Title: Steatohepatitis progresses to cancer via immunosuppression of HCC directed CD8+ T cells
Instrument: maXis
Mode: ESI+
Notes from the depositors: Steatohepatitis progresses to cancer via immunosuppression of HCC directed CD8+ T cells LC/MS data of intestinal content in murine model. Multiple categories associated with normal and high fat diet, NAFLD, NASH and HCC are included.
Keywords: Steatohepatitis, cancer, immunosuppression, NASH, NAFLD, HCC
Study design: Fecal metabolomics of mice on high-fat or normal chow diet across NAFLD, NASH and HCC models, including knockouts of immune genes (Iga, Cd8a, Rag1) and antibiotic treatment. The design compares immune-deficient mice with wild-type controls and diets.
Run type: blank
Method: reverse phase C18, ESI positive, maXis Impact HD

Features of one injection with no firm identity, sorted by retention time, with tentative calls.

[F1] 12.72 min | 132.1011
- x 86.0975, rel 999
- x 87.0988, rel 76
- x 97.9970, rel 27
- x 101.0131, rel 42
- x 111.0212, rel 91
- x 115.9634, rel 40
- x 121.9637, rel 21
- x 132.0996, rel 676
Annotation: Low-mass fragments fit 86.0975 C5H12N+. Tentative formulas, best first: C6H14NO2+, score 0.46. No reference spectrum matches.

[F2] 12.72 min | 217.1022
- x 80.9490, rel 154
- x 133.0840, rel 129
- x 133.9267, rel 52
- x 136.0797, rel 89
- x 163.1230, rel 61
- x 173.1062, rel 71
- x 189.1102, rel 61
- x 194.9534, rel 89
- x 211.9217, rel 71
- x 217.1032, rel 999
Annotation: Likely inorganic or metal-containing ion. This scan alone may not settle the call. (p = 0.73)

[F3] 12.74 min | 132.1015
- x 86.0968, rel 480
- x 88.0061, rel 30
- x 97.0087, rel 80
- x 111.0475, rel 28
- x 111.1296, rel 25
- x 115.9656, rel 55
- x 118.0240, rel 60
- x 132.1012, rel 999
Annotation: Tentatively Leucine, CC(C)CC(N)C(=O)O or a related isomer (C6H13NO2, [M+H]+). Likely class: Carboxylic acids and derivatives. (p = 0.52).
Structure candidates for C6H13NO2 [M+H]+, most likely first: Leucine, CC(C)CC(N)C(=O)O: 52%; Isoleucine, CCC(C)C(N)C(=O)O: 7%; none of these: 41%
Peak assignments: 86.0968: C5H12N+; 132.1012: precursor

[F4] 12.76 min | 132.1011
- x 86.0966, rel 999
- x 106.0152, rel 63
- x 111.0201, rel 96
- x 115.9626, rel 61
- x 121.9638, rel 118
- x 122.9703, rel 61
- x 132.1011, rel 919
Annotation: Likely formula C6H13NO2 ([M+H]+, ion C6H14NO2+). Likely class: Carboxylic acids and derivatives. (p = 0.79).
Structure candidates for C6H13NO2 [M+H]+, most likely first: Isoleucine, CCC(C)C(N)C(=O)O: 16%; Leucine, CC(C)CC(N)C(=O)O: 5%; none of these: 79%
Peak assignments: 86.0966: C5H12N+; 132.1011: precursor

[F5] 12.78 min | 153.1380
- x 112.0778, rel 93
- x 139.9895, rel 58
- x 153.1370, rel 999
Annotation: Ion formula C9H17N2+; adduct and structure open. This scan alone may not settle the call.

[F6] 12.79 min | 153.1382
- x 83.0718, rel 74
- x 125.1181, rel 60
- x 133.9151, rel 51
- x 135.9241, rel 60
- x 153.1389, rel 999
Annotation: Best ion formula, uncertain: C9H17N2+. (p = 0.64)

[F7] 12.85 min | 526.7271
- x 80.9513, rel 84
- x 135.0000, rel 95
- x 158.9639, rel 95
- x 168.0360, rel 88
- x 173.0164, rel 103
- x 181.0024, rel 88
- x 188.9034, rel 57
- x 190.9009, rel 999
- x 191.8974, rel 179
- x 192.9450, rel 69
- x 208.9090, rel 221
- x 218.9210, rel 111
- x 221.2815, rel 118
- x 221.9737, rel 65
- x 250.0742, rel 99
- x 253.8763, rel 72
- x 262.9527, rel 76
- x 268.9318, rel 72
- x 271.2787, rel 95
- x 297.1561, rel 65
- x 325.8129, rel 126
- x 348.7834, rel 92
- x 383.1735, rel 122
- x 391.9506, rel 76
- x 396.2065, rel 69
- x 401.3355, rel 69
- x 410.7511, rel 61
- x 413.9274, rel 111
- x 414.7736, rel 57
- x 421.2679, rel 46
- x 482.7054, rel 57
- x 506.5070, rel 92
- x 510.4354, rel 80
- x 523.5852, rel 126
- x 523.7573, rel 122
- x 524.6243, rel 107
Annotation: Likely inorganic or metal-containing ion. This scan alone may not settle the call. (p = 0.75)

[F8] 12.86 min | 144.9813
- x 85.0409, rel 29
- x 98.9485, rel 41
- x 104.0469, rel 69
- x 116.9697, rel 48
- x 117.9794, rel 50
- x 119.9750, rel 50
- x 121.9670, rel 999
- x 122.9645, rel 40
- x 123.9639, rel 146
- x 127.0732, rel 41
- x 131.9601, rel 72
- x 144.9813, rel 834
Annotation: Likely inorganic or metal-containing ion. (p = 0.80)

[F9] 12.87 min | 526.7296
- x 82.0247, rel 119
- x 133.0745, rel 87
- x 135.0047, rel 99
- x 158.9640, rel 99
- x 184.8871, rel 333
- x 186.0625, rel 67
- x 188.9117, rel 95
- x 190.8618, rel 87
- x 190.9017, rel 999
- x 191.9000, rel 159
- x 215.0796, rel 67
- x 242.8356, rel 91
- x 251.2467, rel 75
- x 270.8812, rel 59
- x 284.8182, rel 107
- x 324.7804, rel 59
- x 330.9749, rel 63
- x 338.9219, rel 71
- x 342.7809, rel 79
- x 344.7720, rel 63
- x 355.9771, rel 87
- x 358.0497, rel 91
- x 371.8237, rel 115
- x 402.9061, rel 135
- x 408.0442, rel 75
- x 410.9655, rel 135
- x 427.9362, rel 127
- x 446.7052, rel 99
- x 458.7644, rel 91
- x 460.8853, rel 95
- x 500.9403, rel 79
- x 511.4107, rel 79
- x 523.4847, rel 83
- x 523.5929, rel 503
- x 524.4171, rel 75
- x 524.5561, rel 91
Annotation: Likely inorganic or metal-containing ion. This scan alone may not settle the call. (p = 0.74)

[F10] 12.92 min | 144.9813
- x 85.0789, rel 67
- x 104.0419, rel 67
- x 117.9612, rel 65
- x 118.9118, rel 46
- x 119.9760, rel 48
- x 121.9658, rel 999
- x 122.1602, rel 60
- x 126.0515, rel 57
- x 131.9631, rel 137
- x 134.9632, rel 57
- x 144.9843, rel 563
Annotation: Best ion formula, uncertain: C5H2N2NaS+. This scan alone may not settle the call. Much of the strong signal is not assigned to this ion.

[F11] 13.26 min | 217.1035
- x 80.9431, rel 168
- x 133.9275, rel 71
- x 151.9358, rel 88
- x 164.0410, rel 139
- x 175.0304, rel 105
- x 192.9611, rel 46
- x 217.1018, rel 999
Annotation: Likely inorganic or metal-containing ion. This scan alone may not settle the call. (p = 0.77)

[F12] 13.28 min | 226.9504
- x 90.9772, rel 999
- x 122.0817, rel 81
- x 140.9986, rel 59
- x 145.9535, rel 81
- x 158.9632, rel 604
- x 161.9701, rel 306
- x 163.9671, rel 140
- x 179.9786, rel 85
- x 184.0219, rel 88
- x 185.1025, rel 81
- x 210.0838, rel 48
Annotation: Likely inorganic or metal-containing ion. (p = 0.80)

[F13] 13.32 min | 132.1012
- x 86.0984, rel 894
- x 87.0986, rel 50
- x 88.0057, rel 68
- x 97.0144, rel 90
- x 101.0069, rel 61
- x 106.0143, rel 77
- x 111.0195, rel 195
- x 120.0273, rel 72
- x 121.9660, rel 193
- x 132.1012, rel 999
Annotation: Ion formula C6H14NO2+; adduct and structure open. This scan alone may not settle the call.

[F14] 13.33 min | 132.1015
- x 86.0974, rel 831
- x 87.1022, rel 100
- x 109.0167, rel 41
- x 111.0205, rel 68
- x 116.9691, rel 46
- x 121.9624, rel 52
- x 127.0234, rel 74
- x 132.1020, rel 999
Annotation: Tentatively Leucine, CC(C)CC(N)C(=O)O or a related isomer (C6H13NO2, [M+H]+). Likely class: Carboxylic acids and derivatives. This scan alone may not settle the call. (p = 0.59).
Structure candidates for C6H13NO2 [M+H]+, most likely first: Leucine, CC(C)CC(N)C(=O)O: 59%; Isoleucine, CCC(C)C(N)C(=O)O: 5%; none of these: 36%
Peak assignments: 86.0974: C5H12N+; 132.1020: precursor

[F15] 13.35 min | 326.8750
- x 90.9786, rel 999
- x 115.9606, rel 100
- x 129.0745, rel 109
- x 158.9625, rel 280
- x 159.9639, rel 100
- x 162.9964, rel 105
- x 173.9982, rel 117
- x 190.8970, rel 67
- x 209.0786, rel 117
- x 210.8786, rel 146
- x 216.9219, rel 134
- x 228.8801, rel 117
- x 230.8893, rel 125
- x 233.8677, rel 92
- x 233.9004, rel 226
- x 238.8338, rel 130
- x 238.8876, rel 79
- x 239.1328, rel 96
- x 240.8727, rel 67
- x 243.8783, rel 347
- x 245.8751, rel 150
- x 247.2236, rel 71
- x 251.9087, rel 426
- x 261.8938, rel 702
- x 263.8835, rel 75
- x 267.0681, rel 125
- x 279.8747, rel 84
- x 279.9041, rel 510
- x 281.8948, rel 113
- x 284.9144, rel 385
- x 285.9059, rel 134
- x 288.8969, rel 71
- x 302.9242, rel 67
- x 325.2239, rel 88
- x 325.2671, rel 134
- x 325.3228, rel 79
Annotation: Best ion formula, uncertain: C8H4Cl4NaO4+.

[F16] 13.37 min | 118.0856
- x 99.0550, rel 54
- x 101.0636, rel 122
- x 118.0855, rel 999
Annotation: Best ion formula, uncertain: C5H12NO2+. This scan alone may not settle the call.
